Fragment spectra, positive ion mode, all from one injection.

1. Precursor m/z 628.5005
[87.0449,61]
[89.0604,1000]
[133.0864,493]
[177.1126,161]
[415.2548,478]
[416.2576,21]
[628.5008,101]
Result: Tentative composition C32H70NO10+. Retention 126 s.
Structure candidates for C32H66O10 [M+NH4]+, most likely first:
- 44% CCCCCCCCCCCCCCOCCOCCOCCOCCOCCOCCOCCOCCOCCO
- 56% other
Assigned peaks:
- 628.5008 C32H70NO10+ precursor
- 415.2548 C18H39O10+
- 177.1126 C8H17O4+
- 133.0864 C6H13O3+
- 89.0604 C4H9O2+
- 87.0449 C4H7O2+

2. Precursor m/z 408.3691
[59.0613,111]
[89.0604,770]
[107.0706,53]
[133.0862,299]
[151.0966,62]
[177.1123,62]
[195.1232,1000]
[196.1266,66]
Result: C22H50NO5+; most likely C22H46O5 as [M+NH4]+. No structure assigned. Likely class: Organooxygen compounds. Retention 144 s.
Structure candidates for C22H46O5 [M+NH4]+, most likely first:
- 15% 2-[2-[2-(2-tetradecoxyethoxy)ethoxy]ethoxy]ethanol, CCCCCCCCCCCCCCOCCOCCOCCOCCO
- 3% CCCCCCCCCCCCC(C)OCCOCCOCCOCCO (in silico)
- 82% other
Assigned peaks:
- 195.1232 C8H19O5+
- 151.0966 C6H15O4+
- 107.0706 C4H11O3+

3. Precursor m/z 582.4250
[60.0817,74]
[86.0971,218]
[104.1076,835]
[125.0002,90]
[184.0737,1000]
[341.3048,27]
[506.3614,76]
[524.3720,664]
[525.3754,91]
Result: By mass alone: 104.1076 C5H14NO+, 86.0971 C5H12N+, 60.0817 C3H10N+. Commonly read as 104.1076 (choline), though other structures fit. No confident formula. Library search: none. Retention 143 s.

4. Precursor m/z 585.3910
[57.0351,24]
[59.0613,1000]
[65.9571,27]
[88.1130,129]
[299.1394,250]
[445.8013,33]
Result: Tentative composition C34H53N2O6+. This ion alone may not settle the call. Retention 155 s.
Assigned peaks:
- 299.1394 C17H19N2O3+
- 88.1130 C5H14N+
- 59.0613 C2H7N2+

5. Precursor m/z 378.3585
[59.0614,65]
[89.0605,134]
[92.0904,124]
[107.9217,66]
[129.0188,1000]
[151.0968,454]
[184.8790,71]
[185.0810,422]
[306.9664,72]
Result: Tentative composition C21H48NO4+. Retention 128 s.

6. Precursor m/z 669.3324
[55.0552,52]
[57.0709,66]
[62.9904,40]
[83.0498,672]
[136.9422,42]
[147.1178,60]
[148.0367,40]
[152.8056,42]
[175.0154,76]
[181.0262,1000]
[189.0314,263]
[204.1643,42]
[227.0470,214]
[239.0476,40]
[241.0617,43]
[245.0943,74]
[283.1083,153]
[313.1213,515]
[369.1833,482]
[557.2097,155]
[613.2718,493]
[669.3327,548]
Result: C34H55O9P2+; most likely C34H54O9P2 as [M+H]+. No structure assigned. Retention 146 s.
Structure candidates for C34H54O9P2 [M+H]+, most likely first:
- 19% COP(=O)(OCC1(CO)COP(=O)(Oc2ccc(C(C)(C)C)cc2C(C)(C)C)OC1)Oc1ccc(C(C)(C)C)cc1C(C)(C)C (in silico)
- 81% other
Assigned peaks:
- 669.3327 C34H55O9P2+ precursor
- 613.2718 C30H47O9P2+ (C4H8 lost)
- 557.2097 C26H39O9P2+
- 369.1833 C19H30O5P+
- 313.1213 C15H22O5P+
- 245.0943 C11H18O4P+
- 239.0476 C11H12O4P+
- 227.0470 C10H12O4P+
- 189.0314 C7H10O4P+
- 181.0262 C5H10O5P+
- 175.0154 C6H8O4P+
- 147.1178 C11H15+
- 83.0498 C5H7O+
- 57.0709 C4H9+
- 55.0552 C4H7+

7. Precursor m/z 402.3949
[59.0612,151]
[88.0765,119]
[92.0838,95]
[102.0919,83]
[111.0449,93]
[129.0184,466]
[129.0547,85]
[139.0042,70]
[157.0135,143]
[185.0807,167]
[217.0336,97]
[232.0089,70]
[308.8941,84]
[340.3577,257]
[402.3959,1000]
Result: Composition C24H52NO3+; not identified further. A better scan would help confirm this. Retention 132 s.

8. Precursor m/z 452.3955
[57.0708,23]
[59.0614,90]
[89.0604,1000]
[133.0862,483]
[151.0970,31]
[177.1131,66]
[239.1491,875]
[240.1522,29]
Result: [M+NH4]+ of C24H50O6; probably CCCCCCCCCCCCCCOCCOCCOCCOCCOCCO or a near isomer. Retention 139 s.
Structure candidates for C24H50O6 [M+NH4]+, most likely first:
- 74% CCCCCCCCCCCCCCOCCOCCOCCOCCOCCO
- 26% other
Assigned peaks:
- 239.1491 C10H23O6+

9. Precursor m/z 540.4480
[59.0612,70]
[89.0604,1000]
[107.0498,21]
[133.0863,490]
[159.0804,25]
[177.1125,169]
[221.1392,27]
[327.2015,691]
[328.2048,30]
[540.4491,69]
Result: [M+NH4]+ of C28H58O8; a weak lead is CCCCCCCCCCCCCCOCCOCCOCCOCCOCCOCCOCCO or something close to it. Likely class: Organooxygen compounds. Retention 132 s.
Structure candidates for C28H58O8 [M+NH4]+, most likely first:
- 60% CCCCCCCCCCCCCCOCCOCCOCCOCCOCCOCCOCCO
- 40% other
Assigned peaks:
- 540.4491 C28H62NO8+ precursor
- 327.2015 C14H31O8+

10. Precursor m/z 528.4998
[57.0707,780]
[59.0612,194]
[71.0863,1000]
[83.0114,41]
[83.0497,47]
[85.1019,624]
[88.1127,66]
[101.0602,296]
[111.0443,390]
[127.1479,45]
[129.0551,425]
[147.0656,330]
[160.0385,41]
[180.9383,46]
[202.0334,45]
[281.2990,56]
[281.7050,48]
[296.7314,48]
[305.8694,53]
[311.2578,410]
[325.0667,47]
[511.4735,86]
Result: C32H66NO4+; most likely C32H62O4 as [M+NH4]+. No structure assigned. Likely class: Fatty Acyls. Retention 127 s.
Structure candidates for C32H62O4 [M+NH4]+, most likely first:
- 16% bis(11-methyldodecyl) hexanedioate, CC(C)CCCCCCCCCCOC(=O)CCCCC(=O)OCCCCCCCCCCC(C)C
- 12% ditridecyl hexanedioate, CCCCCCCCCCCCCOC(=O)CCCCC(=O)OCCCCCCCCCCCCC
- 72% other
Assigned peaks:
- 511.4735 C32H63O4+ (NH3 lost)
- 147.0656 C6H11O4+
- 129.0551 C6H9O3+
- 127.1479 C9H19+
- 111.0443 C6H7O2+
- 101.0602 C5H9O2+
- 85.1019 C6H13+
- 83.0497 C5H7O+
- 71.0863 C5H11+
- 57.0707 C4H9+

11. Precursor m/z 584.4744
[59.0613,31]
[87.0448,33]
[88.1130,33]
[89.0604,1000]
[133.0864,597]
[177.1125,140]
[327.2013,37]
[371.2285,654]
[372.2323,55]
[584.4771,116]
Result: [M+NH4]+ of C30H62O9; a weak lead is CCCCCCCCCCCCCCOCCOCCOCCOCCOCCOCCOCCOCCO or something close to it. Likely class: Organooxygen compounds. Retention 129 s.
Structure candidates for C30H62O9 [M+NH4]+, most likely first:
- 59% CCCCCCCCCCCCCCOCCOCCOCCOCCOCCOCCOCCOCCO
- 41% other
Assigned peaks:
- 584.4771 C30H66NO9+ precursor
- 371.2285 C16H35O9+
- 177.1125 C8H17O4+
- 133.0864 C6H13O3+
- 89.0604 C4H9O2+

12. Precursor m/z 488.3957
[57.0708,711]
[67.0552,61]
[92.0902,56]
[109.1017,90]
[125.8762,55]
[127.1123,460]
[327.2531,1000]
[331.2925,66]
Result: Tentative composition C27H54NO6+. Retention 127 s.
Assigned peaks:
- 327.2531 C19H35O4+
- 127.1123 C8H15O+
- 109.1017 C8H13+
- 67.0552 C5H7+
- 57.0708 C4H9+

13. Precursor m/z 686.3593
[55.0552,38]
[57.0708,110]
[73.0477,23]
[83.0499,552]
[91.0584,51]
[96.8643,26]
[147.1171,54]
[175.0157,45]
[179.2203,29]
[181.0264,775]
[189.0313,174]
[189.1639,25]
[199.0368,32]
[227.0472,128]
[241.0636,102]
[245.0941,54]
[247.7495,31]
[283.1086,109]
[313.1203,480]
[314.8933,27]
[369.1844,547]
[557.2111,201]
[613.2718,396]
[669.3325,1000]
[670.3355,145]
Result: C34H58NO9P2+; most likely C34H54O9P2 as [M+NH4]+. No structure assigned. Retention 146 s.
Assigned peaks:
- 669.3325 C34H55O9P2+ (NH3 lost)
- 613.2718 C30H47O9P2+ (C4H11N lost)
- 369.1844 C19H30O5P+
- 313.1203 C15H22O5P+
- 245.0941 C11H18O4P+
- 241.0636 C11H14O4P+
- 227.0472 C10H12O4P+
- 189.0313 C7H10O4P+
- 181.0264 C5H10O5P+
- 175.0157 C6H8O4P+
- 147.1171 C11H15+
- 83.0499 C5H7O+
- 57.0708 C4H9+

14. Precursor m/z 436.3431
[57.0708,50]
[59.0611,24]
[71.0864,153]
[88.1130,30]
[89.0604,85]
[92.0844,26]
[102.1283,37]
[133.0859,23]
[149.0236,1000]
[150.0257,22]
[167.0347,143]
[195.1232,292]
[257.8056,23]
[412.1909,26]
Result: C26H46NO4+; most likely C26H42O4 as [M+NH4]+. No structure assigned. Likely class: Benzene and substituted derivatives. Retention 146 s.
Assigned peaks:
- 167.0347 C8H7O4+
- 149.0236 C8H5O3+
- 71.0864 C5H11+
- 57.0708 C4H9+

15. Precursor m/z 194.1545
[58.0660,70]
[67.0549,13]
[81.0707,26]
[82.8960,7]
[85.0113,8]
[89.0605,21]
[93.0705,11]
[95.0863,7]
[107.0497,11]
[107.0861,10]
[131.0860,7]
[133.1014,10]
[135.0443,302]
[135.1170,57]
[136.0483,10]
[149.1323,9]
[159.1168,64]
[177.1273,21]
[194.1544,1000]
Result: C12H20NO+; most likely C12H19NO as [M+H]+. No structure assigned. Retention 139 s.

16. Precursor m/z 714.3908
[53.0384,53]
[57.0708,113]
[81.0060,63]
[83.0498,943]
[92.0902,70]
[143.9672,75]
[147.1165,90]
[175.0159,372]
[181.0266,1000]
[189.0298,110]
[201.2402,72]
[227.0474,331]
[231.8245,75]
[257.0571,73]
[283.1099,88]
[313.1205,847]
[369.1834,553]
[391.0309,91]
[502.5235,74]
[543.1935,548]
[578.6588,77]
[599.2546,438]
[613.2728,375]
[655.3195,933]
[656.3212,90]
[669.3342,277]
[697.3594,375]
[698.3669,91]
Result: Precursor loses C2H7N to 669.3342, C3H9N to 655.3195. By mass alone: 83.0498 C5H7O+, 53.0384 C4H5+. No confident formula. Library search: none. Retention 148 s.

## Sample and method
Species: Homo sapiens
Preparation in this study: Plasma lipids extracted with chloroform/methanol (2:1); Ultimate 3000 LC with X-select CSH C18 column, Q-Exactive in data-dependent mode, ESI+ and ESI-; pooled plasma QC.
Run details: material: plasma; method: positive mode (ESI+); extract: chloroform/methanol (2:1)
Data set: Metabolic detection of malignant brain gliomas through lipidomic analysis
